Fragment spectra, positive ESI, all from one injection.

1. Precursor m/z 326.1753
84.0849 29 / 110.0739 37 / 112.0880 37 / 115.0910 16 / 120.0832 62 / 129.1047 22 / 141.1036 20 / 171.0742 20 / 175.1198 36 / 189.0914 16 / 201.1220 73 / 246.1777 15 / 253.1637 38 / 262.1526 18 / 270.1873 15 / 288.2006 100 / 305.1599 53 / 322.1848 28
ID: Not annotated. Retention time: 3.3 min.

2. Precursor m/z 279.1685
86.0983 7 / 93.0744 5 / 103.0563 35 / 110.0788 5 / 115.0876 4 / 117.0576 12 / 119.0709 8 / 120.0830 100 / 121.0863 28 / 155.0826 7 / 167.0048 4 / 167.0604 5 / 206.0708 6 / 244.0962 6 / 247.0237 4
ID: Composition C15H23N2O3+; not identified further. This scan alone may not settle the call. Some main peaks are unassigned, so the spectrum may be mixed. Retention time: 3.4 min.

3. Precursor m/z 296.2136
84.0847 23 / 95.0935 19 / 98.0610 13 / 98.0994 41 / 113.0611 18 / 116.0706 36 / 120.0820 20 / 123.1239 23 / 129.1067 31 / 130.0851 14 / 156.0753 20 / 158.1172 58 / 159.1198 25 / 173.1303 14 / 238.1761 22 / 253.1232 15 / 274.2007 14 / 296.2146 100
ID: Unknown. Retention time: 3.1 min.

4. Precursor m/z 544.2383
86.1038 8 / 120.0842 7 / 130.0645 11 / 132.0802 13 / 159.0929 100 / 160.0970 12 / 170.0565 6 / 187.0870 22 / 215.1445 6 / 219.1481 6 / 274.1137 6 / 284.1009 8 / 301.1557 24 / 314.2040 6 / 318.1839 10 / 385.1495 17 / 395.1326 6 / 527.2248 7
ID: Ion C26H34N5O8+, likely [M+H]+ of C26H33N5O8; structure open. Retention time: 4.1 min.

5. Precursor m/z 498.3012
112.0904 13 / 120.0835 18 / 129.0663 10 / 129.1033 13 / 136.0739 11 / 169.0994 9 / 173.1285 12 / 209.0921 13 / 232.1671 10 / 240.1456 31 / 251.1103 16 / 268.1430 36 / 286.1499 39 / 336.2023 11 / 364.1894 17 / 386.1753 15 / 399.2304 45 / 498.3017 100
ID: Ion C22H40N7O6+, likely [M+H]+ of C22H39N7O6; structure open. This scan alone may not settle the call. Retention time: 3.0 min.
Peaks:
- m/z 129.0663 C5H9N2O2+
- m/z 169.0994 C13H13+
- m/z 173.1285 C8H17N2O2+
- m/z 209.0921 C10H13N2O3+
- m/z 240.1456 C10H18N5O2+
- m/z 251.1103 C6H15N6O5+
- m/z 268.1430 C16H18N3O+
- m/z 286.1499 C11H20N5O4+
- m/z 336.2023 C16H26N5O3+
- m/z 386.1753 C14H24N7O6+
- m/z 498.3017 C22H40N7O6+ (precursor)
Ranked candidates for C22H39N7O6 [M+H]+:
- 10% CC(C)CC(NC(=O)C(CCCNC(=N)N)NC(=O)C1CCC(=O)N1)C(=O)NC(C(=O)O)C(C)C (in silico)
- 4% CCC(C)C(NC(=O)C(CCCNC(=N)N)NC(=O)C1CCC(=O)N1)C(=O)NC(C(=O)O)C(C)C (in silico)
- 86% something else

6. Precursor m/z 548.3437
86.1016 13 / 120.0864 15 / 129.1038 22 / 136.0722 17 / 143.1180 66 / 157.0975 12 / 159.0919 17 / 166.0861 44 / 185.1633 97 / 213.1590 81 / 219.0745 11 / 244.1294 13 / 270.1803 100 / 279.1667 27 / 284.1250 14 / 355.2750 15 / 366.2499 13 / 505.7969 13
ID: Ion C28H46N5O6+, likely [M+H]+ of C28H45N5O6; structure open. Class: Polypeptides. This scan alone may not settle the call. Retention time: 4.2 min.
Peaks:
- m/z 136.0722 C3H10N3O3+
- m/z 143.1180 C7H15N2O+
- m/z 157.0975 C7H13N2O2+
- m/z 159.0919 C10H11N2+
- m/z 166.0861 C9H12NO2+
- m/z 185.1633 C10H21N2O+
- m/z 213.1590 C11H21N2O2+
- m/z 244.1294 C10H18N3O4+
- m/z 270.1803 C13H24N3O3+
- m/z 279.1667 C10H23N4O5+
- m/z 355.2750 C23H35N2O+
- m/z 366.2499 C18H32N5O3+

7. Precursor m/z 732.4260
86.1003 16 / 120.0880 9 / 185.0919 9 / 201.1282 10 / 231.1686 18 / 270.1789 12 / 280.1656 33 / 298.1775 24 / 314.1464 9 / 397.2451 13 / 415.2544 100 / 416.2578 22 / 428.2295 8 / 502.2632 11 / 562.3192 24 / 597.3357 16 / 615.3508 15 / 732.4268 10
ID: Ion C36H58N7O9+, likely [M+H]+ of C36H57N7O9; structure open. This scan alone may not settle the call. Retention time: 4.1 min.
Peaks:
- m/z 185.0919 C8H13N2O3+
- m/z 201.1282 C14H17O+
- m/z 231.1686 C11H23N2O3+
- m/z 280.1656 C14H22N3O3+
- m/z 314.1464 C12H20N5O5+
- m/z 415.2544 C19H35N4O6+
- m/z 597.3357 C31H45N6O6+
- m/z 732.4268 C36H58N7O9+ (precursor)

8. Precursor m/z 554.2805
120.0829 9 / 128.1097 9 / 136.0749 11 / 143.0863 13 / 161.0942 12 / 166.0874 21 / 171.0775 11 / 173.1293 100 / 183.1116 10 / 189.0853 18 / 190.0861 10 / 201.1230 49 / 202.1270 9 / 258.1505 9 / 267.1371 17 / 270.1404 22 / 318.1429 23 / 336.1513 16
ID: Tentative composition C25H40N5O9+. This scan alone may not settle the call. Retention time: 3.4 min.
Peaks:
- m/z 136.0749 C8H10NO+
- m/z 143.0863 C11H11+
- m/z 161.0942 C9H11N3+•
- m/z 171.0775 C10H9N3+•
- m/z 173.1293 C8H17N2O2+
- m/z 183.1116 C9H15N2O2+
- m/z 190.0861 C11H12NO2+
- m/z 201.1230 C9H17N2O3+
- m/z 267.1371 C18H19O2+
- m/z 270.1404 C7H20N5O6+
- m/z 318.1429 C16H20N3O4+
- m/z 336.1513 C11H22N5O7+
Ranked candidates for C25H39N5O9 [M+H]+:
- 5% CC(C)CC(NC(=O)C(NC(=O)C(Cc1ccc(O)cc1)NC(=O)C(N)CO)C(C)O)C(=O)NC(C)C(=O)O
- 4% CC(C)C(NC(=O)C(NC(=O)C(N)CO)C(C)O)C(=O)NC(C(=O)NC(Cc1ccccc1)C(=O)O)C(C)O (in silico)
- 3% CC(C)CC(NC(=O)C(CO)NC(=O)C(N)Cc1ccccc1)C(=O)NC(CO)C(=O)NC(C(=O)O)C(C)O
- 88% something else

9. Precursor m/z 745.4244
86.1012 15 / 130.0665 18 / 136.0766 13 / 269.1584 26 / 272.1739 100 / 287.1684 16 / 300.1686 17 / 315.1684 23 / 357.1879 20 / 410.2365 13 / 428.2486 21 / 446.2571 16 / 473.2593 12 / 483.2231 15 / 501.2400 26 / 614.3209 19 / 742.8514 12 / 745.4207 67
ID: Ion C36H57N8O9+, likely [M+H]+ of C36H56N8O9; structure open. Class: Polypeptides. This scan alone may not settle the call. Retention time: 4.3 min.
Peaks:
- m/z 272.1739 C16H22N3O+
- m/z 300.1686 C17H22N3O2+
- m/z 483.2231 C25H31N4O6+
- m/z 501.2400 C19H33N8O8+
- m/z 745.4207 C36H57N8O9+ (precursor)

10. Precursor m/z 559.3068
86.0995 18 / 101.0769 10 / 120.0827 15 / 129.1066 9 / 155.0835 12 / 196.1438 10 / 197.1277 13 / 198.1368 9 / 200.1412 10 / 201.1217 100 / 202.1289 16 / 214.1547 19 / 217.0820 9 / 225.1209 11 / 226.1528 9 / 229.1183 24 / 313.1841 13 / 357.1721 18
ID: Tentative composition C24H43N6O9+. This scan alone may not settle the call. Retention time: 3.2 min.
Peaks:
- m/z 196.1438 C10H18N3O+
- m/z 197.1277 C10H17N2O2+
- m/z 202.1289 C7H16N5O2+
- m/z 214.1547 C10H20N3O2+
- m/z 357.1721 C10H25N6O8+

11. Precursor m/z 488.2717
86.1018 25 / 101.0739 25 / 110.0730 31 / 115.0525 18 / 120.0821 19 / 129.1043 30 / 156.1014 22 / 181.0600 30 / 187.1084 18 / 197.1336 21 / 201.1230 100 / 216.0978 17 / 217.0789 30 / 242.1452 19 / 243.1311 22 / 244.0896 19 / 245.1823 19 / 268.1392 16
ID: Ion C21H38N5O8+, likely [M+H]+ of C21H37N5O8; structure open. This scan alone may not settle the call. Retention time: 3.3 min.
Peaks:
- m/z 156.1014 C8H14NO2+
- m/z 181.0600 C8H9N2O3+
- m/z 187.1084 C8H15N2O3+
- m/z 201.1230 C9H17N2O3+
- m/z 216.0978 C8H14N3O4+
- m/z 242.1452 C6H20N5O5+

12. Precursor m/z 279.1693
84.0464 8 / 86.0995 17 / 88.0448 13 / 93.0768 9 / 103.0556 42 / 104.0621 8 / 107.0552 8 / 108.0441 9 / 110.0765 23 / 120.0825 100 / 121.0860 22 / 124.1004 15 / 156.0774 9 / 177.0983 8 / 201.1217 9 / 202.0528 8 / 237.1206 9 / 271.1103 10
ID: Composition C15H23N2O3+; not identified further. Some main peaks are unassigned, so the spectrum may be mixed. Retention time: 3.2 min.

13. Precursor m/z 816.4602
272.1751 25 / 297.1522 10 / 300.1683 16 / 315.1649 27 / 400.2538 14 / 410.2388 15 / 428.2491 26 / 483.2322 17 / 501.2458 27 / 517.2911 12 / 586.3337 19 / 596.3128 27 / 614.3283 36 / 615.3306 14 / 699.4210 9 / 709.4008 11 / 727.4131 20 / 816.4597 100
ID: Tentative composition C39H62N9O10+. Retention time: 4.1 min.
Peaks:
- m/z 272.1751 C16H22N3O+
- m/z 699.4210 C35H55N8O7+
- m/z 709.4008 C36H53N8O7+
- m/z 727.4131 C36H55N8O8+ (loss of C3H7NO2)
- m/z 816.4597 C39H62N9O10+ (precursor)

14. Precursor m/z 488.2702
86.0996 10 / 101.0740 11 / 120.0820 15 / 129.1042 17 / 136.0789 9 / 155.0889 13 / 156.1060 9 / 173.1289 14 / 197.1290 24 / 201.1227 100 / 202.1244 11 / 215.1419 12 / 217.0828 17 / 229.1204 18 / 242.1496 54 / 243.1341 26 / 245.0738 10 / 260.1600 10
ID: Ion C21H38N5O8+, likely [M+H]+ of C21H37N5O8; structure open. Retention time: 3.4 min.
Peaks:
- m/z 173.1289 C8H17N2O2+
- m/z 197.1290 C10H17N2O2+
- m/z 201.1227 C9H17N2O3+
- m/z 215.1419 C15H19O+
- m/z 217.0828 C8H13N2O5+
- m/z 242.1496 C11H20N3O3+
- m/z 243.1341 C11H19N2O4+
- m/z 245.0738 C4H13N4O8+
- m/z 260.1600 C11H22N3O4+

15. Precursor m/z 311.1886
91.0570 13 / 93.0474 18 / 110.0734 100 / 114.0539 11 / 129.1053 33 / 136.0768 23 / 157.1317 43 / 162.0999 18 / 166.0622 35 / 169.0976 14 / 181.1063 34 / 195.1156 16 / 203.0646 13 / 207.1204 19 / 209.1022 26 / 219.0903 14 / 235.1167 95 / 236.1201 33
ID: No annotation. Retention time: 3.1 min.

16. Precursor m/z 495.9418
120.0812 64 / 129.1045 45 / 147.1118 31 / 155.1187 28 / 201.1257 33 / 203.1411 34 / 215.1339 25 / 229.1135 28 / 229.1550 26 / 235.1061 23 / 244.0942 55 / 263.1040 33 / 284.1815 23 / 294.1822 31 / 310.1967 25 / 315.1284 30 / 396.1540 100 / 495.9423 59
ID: Low-mass fragments fit 155.1187 C8H15N2O+, 147.1118 C6H15N2O2+, 120.0812 C8H10N+. Retention time: 3.9 min.

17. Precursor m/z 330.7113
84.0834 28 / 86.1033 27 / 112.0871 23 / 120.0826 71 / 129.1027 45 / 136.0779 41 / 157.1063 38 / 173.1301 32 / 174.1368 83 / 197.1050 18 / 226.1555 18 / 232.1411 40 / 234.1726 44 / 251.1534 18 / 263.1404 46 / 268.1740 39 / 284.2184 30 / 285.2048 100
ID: Low-mass fragments fit 129.1027 C6H13N2O+. Retention time: 3.1 min.

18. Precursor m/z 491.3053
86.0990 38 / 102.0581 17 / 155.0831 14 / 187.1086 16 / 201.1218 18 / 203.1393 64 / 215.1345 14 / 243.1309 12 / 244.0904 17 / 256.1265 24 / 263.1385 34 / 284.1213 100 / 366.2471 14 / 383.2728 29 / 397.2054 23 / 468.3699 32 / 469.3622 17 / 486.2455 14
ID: Unknown. Retention time: 3.9 min.

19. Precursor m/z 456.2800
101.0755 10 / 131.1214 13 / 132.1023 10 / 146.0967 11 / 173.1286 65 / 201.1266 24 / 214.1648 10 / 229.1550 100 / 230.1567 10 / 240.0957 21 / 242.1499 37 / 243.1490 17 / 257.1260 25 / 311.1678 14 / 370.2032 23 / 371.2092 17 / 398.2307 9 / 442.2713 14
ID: Low-mass fragments fit 146.0967 C10H12N+, 132.1023 C6H14NO2+. Retention time: 4.3 min.

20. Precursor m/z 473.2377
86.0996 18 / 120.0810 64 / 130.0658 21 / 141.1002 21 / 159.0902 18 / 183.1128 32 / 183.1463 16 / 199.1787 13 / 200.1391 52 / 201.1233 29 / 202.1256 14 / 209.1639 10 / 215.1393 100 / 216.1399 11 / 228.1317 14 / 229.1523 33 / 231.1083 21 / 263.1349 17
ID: Ion C24H33N4O6+, likely [M+H]+ of C24H32N4O6; structure open. This scan alone may not settle the call. Retention time: 3.9 min.
Peaks:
- m/z 120.0810 C8H10N+
- m/z 130.0658 C9H8N+
- m/z 159.0902 C10H11N2+
- m/z 183.1128 C9H15N2O2+
- m/z 199.1787 C11H23N2O+
- m/z 200.1391 C9H18N3O2+
- m/z 201.1233 C9H17N2O3+
- m/z 209.1639 C12H21N2O+
- m/z 215.1393 C10H19N2O3+
- m/z 229.1523 C11H21N2O3+
- m/z 231.1083 C8H15N4O4+
- m/z 263.1349 C9H19N4O5+
Ranked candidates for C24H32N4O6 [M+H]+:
- 14% CC(C)C(NC(=O)C1CCCN1C(=O)C(Cc1ccccc1)NC(=O)C1CCC(=O)N1)C(=O)O (in silico)
- 86% something else

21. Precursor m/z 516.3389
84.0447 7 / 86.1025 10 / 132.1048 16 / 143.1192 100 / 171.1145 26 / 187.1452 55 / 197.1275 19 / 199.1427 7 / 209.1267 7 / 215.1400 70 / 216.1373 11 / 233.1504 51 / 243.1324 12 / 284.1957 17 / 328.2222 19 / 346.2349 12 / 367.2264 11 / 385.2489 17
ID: Ion C24H46N5O7+, likely [M+H]+ of C24H45N5O7; structure open. Class: Carboxylic acids and derivatives. Retention time: 4.0 min.
Peaks:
- m/z 84.0447 C4H6NO+
- m/z 197.1275 C10H17N2O2+
- m/z 199.1427 C10H19N2O2+
- m/z 215.1400 C10H19N2O3+
- m/z 216.1373 C14H18NO+
- m/z 233.1504 C10H21N2O4+
- m/z 243.1324 C11H19N2O4+
- m/z 284.1957 C14H26N3O3+
- m/z 328.2222 C16H30N3O4+
- m/z 367.2264 C22H29N3O2+•
- m/z 385.2489 C23H33N2O3+

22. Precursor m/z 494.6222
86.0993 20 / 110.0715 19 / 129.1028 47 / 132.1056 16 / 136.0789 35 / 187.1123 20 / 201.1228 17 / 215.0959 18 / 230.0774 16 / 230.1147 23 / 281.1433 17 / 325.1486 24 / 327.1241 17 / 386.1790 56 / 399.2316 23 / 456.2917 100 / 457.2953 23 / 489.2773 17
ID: Low-mass fragments fit 129.1028 C6H13N2O+. Retention time: 2.9 min.

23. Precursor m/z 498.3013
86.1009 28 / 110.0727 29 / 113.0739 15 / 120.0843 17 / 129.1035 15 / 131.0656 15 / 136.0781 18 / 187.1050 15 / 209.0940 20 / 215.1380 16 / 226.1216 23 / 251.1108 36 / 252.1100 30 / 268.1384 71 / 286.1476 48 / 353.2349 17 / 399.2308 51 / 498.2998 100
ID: Ion C22H40N7O6+, likely [M+H]+ of C22H39N7O6; structure open. This scan alone may not settle the call. Retention time: 3.0 min.
Peaks:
- m/z 215.1380 C10H19N2O3+
- m/z 226.1216 C15H16NO+
- m/z 268.1384 C11H18N5O3+
- m/z 353.2349 C21H29N4O+
- m/z 399.2308 C17H31N6O5+ (loss of C5H9NO)
- m/z 498.2998 C22H40N7O6+ (precursor)
Ranked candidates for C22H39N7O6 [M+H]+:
- 10% CC(C)CC(NC(=O)C(CCCNC(=N)N)NC(=O)C1CCC(=O)N1)C(=O)NC(C(=O)O)C(C)C (in silico)
- 4% CCC(C)C(NC(=O)C(CCCNC(=N)N)NC(=O)C1CCC(=O)N1)C(=O)NC(C(=O)O)C(C)C (in silico)
- 86% something else

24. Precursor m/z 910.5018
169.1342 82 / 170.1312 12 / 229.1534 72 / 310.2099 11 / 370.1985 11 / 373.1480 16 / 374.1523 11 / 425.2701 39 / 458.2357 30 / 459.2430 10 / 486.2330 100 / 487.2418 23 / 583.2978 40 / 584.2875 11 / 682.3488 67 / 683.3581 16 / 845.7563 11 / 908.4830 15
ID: Low-mass fragments fit 169.1342 C9H17N2O+. Retention time: 4.7 min.

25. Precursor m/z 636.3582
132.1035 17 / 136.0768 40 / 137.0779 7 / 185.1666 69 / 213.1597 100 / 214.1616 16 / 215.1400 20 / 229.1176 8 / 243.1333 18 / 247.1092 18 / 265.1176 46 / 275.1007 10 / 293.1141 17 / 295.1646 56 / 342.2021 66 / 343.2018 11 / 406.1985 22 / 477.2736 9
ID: Ion C31H50N5O9+, likely [M+H]+ of C31H49N5O9; structure open. This scan alone may not settle the call. Retention time: 3.8 min.
Peaks:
- m/z 213.1597 C11H21N2O2+
- m/z 215.1400 C10H19N2O3+
- m/z 229.1176 C10H17N2O4+
- m/z 243.1333 C11H19N2O4+
- m/z 265.1176 C13H17N2O4+
- m/z 275.1007 C14H15N2O4+
- m/z 293.1141 C14H17N2O5+
- m/z 295.1646 C15H23N2O4+
- m/z 342.2021 C16H28N3O5+
- m/z 343.2018 C20H27N2O3+
- m/z 406.1985 C20H28N3O6+
- m/z 477.2736 C29H37N2O4+

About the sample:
Source: Homo sapiens
Instrument: maXis
Material: sputum
Extract: ethyl acetate and methanol
Clinical group: cystic fibrosis
Method: Bruker maXis Impact II, C18 reversed-phase LC-MS/MS
Title: Longitudinal CF Sputum Samples
